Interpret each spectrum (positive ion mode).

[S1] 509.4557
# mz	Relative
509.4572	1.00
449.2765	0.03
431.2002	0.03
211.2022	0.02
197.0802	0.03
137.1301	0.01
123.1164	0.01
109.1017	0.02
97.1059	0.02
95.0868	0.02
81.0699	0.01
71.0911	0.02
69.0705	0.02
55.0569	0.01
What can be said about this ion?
Small ions: 109.1017 C8H13+, 95.0868 C7H11+, 81.0699 C6H9+, 69.0705 C5H9+. No formula scored well. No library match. Retention time: 599 s.

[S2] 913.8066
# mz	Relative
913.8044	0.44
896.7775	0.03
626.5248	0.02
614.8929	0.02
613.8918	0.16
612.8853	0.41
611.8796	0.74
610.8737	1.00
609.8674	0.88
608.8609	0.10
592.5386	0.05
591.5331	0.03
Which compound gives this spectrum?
Tentative composition C58H106NO6+. The selected precursor is its M+1 isotope peak. Retention time: 625 s.

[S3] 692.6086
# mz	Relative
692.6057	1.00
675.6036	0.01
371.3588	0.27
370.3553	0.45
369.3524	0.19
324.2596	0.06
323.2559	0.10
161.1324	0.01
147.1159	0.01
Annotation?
Tentative composition C47H79O3+. The selected precursor is its M+1 isotope peak. Retention time: 632 s.

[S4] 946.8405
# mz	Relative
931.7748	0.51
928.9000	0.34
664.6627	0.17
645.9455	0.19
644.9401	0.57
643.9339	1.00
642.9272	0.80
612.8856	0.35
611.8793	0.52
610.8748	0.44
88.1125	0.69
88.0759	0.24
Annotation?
Small ions: 88.1125 C5H14N+, 88.0759 C4H10NO+. No formula scored well. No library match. Retention time: 638 s.

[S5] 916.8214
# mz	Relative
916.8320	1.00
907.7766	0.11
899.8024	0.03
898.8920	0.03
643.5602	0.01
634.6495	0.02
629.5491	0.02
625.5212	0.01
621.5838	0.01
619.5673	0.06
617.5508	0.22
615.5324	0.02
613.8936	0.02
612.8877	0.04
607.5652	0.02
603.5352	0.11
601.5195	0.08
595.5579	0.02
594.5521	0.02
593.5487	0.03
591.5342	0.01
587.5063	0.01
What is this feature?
Tentative composition C58H108NO6+. Retention time: 640 s.

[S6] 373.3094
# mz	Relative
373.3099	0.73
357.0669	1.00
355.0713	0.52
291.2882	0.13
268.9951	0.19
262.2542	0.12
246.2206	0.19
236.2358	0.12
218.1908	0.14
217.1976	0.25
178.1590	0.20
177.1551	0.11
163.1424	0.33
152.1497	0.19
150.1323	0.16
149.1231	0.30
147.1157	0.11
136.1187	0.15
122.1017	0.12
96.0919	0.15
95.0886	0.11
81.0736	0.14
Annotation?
No formula scored well. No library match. Retention time: 642 s.

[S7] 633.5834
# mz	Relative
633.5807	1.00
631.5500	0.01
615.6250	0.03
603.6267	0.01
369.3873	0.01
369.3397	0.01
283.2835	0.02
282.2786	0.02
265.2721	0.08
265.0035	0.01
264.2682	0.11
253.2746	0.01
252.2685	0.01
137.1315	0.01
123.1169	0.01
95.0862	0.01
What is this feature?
Small ions: 123.1169 C9H15+, 95.0862 C7H11+. No formula scored well. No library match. Retention time: 654 s.

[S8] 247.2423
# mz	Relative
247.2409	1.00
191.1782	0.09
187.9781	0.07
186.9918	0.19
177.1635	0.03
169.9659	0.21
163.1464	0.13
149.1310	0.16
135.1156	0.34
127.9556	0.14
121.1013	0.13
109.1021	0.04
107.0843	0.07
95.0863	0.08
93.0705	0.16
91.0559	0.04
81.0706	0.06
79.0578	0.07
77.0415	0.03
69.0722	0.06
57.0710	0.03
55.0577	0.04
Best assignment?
The ion is C18H31+. Retention time: 657 s.

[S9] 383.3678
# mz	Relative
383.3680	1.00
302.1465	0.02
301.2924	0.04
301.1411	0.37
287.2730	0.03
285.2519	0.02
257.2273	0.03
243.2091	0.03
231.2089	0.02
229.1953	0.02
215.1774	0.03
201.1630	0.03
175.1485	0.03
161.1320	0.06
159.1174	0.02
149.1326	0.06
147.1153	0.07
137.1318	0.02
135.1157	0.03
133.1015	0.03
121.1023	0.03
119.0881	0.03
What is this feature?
Small ions: 159.1174 C12H15+, 149.1326 C11H17+, 133.1015 C10H13+, 121.1023 C9H13+. No formula scored well. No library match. Retention time: 686 s.

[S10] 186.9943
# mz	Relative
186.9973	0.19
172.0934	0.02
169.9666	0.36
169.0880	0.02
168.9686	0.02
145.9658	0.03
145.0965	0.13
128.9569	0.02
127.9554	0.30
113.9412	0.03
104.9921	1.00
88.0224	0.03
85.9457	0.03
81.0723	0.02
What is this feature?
Losses from the precursor: NH3 to 169.9666. No formula scored well. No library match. Retention time: 698 s.

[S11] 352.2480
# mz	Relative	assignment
352.2433	0.26
270.0010	0.04
232.9202	0.05
104.9909	0.02
88.1136	0.03
74.0974	1.00	C4H12N+
Annotation?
The ion is C20H34NO4+. This scan alone may not settle the call. Estimated probability 0.93. Retention time: 728 s.

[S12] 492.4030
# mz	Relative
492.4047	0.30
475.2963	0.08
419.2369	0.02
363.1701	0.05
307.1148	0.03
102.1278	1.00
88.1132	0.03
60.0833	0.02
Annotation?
Small ions: 102.1278 C6H16N+. Formula candidates: C30H54NO4+ 0.35. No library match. Retention time: 744 s.

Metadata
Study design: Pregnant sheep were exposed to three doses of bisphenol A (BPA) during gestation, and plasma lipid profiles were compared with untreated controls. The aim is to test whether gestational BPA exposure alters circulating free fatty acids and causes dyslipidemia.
Sample metadata: run type: pooled QC
Dataset: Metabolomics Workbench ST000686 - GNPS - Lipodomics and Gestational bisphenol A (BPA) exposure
Tags: Metabolomics Workbench, ST000686, MS analysis
MassIVE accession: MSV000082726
